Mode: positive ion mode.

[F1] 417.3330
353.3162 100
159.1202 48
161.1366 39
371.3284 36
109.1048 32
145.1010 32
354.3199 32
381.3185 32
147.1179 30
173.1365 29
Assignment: The ion is C27H45O3+. A better scan would help confirm this. Some main peaks are unassigned, so the spectrum may be mixed. Eluted at 7.5 min.

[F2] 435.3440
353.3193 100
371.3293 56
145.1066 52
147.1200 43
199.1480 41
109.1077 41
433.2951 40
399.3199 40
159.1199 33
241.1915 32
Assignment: Ion formula probably C27H47O4+. Some main peaks are unassigned, so the spectrum may be mixed. Eluted at 7.5 min.

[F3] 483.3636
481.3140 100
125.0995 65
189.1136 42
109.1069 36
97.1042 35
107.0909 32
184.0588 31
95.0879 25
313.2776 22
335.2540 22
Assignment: Ion formula probably C27H51N2O3S+. A better scan would help confirm this. Some main peaks are unassigned, so the spectrum may be mixed. Eluted at 7.7 min.

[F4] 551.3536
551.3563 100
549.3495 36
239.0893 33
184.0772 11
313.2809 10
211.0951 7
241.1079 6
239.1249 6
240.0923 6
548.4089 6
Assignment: Ion formula probably C29H52NaO8+. Another ion of the same compound would help confirm this. Eluted at 7.7 min.

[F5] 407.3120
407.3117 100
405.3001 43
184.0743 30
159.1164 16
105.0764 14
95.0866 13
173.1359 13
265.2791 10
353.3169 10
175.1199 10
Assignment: Small ions: 95.0866 C7H11+. Eluted at 7.8 min.

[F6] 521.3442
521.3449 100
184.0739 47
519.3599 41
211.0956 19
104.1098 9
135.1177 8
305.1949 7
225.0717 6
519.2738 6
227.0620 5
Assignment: Small ions: 135.1177 C10H15+. Eluted at 7.8 min.

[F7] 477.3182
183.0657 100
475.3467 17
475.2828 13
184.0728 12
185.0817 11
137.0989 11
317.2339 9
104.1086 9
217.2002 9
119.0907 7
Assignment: Ion C26H46NaO6+, likely [M+Na]+ of C26H46O6; structure open. A better scan would help confirm this. Eluted at 7.9 min.
Peaks:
  317.2339 C17H33O5+ (C9H13NaO lost)
  185.0817 C9H13O4+
  183.0657 C9H11O4+

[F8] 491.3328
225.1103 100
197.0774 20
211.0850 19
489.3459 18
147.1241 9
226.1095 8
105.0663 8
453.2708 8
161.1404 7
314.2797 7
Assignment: Small ions: 161.1404 C6H17N4O+, 147.1241 C5H15N4O+. Eluted at 8.0 min.

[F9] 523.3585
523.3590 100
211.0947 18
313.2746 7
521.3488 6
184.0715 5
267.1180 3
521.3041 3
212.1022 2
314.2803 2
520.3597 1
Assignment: Ion formula probably C28H52NaO7+. Eluted at 8.1 min.
Peaks:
  523.3590 C28H52NaO7+ precursor
  313.2746 C19H37O3+

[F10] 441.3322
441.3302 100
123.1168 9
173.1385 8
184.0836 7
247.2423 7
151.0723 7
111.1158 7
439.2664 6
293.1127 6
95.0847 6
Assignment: The ion is C27H46NaO3+. Another ion of the same compound would help confirm this. Eluted at 8.1 min.

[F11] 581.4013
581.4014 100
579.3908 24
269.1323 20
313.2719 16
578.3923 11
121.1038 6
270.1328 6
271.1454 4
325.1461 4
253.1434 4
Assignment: Ion formula probably C31H58NaO8+. Another ion of the same compound would help confirm this. Eluted at 8.2 min.

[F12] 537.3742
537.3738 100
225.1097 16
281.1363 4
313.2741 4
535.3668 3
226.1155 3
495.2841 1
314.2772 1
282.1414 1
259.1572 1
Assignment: Ion formula probably C29H54NaO7+. Eluted at 8.2 min.
Peaks:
  537.3738 C29H54NaO7+ precursor
  313.2741 C19H37O3+

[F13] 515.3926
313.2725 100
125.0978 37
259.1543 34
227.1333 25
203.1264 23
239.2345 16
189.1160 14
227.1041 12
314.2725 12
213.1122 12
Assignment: Ion C29H55O7+, likely [M+H]+ of C29H54O7; structure open. Likely class: Glycerolipids. A better scan would help confirm this. Eluted at 8.2 min.
Candidates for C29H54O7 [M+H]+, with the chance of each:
  CCCCCCCCCCCCCCCC(=O)OCC(CO)OC(=O)CCCCCCCC(=O)OC (in silico) 0.08
  CCCCCCCCCCCCCCCC(=O)OC(CO)COC(=O)CCCCCCCC(=O)OC (in silico) 0.06
  other 0.86
Peaks:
  313.2725 C19H37O3+
  259.1543 C13H23O5+
  239.2345 C16H31O+
  227.1041 C15H15O2+
  213.1122 C11H17O4+
  203.1264 C10H19O4+

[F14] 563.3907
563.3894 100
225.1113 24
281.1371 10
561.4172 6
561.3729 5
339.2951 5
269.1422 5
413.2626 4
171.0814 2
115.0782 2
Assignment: Ion C31H56NaO7+, likely [M+Na]+ of C31H56O7; structure open. A better scan would help confirm this. Eluted at 8.3 min.
Peaks:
  563.3894 C31H56NaO7+ precursor
  171.0814 C12H11O+

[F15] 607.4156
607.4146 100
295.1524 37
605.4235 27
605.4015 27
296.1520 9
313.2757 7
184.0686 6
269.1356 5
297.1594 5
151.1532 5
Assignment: Ion formula probably C35H59O8+. A better scan would help confirm this. Eluted at 8.3 min.

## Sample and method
Source given for the study: animalia
Instrument: maXis
Preparation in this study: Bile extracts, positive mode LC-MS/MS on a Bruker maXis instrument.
Material: bile
Method: positive mode LC-MS/MS, maXis
Study: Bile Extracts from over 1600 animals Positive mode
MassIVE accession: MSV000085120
